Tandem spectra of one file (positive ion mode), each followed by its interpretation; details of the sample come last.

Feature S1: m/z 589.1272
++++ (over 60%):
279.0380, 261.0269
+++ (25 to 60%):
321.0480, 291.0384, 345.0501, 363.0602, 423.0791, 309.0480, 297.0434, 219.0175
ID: Tentative formulas, best first: C30H25N2O9S+ (score 0.09, explains 100%). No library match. Retention time: 21 s.

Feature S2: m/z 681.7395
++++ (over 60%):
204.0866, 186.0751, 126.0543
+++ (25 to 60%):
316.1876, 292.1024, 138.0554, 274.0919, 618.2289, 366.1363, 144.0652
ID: Low-mass fragments fit 144.0652 C6H10NO3+, 138.0554 C7H8NO2+. No formula scored well. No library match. Retention time: 42 s.

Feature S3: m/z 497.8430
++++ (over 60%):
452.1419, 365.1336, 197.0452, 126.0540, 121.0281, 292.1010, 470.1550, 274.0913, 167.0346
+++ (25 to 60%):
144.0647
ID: Low-mass fragments fit 144.0647 C6H10NO3+. No formula scored well. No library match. Retention time: 46 s.

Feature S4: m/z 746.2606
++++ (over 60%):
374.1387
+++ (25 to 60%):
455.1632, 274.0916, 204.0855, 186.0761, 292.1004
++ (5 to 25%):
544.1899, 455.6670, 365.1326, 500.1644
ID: No formula scored well. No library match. Retention time: 46 s.

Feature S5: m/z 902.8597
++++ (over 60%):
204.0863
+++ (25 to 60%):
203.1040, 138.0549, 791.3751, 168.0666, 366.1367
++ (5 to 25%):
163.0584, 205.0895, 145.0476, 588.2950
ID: Low-mass fragments fit 138.0549 C7H8NO2+. No formula scored well. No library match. Retention time: 90 s.

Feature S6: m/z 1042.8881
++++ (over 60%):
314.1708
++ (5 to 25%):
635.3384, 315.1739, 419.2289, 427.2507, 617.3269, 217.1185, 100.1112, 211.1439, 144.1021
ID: Low-mass fragments fit 144.1021 C7H14NO2+, 100.1112 C6H14N+. No formula scored well. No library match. Retention time: 115 s.

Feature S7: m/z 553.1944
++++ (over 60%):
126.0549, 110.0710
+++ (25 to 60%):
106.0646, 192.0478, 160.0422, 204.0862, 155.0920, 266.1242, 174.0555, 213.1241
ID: Low-mass fragments fit 155.0920 C6H11N4O+, 126.0549 C6H8NO2+, 110.0710 C5H8N3+, 106.0646 C7H8N+. Often a marker: 110.0710 (histidine immonium); isomers are possible. No formula scored well. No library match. Retention time: 119 s.

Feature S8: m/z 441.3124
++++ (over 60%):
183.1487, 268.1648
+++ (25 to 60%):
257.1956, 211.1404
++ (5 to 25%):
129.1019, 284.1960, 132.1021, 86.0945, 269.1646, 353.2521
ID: Low-mass fragments fit 132.1021 C6H14NO2+. No formula scored well. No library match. Retention time: 173 s.

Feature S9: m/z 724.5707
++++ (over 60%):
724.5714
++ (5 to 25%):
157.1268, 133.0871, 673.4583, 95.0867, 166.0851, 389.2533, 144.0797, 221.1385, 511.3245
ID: Ion formula probably C40H79NNaO8+. Another ion of the same compound would help confirm this. Retention time: 469 s.

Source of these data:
Organism: Mus musculus
Acquired on: impact
Sample: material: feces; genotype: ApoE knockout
Study: ApoE-Knockout Mice Hypoxia Antibiotics
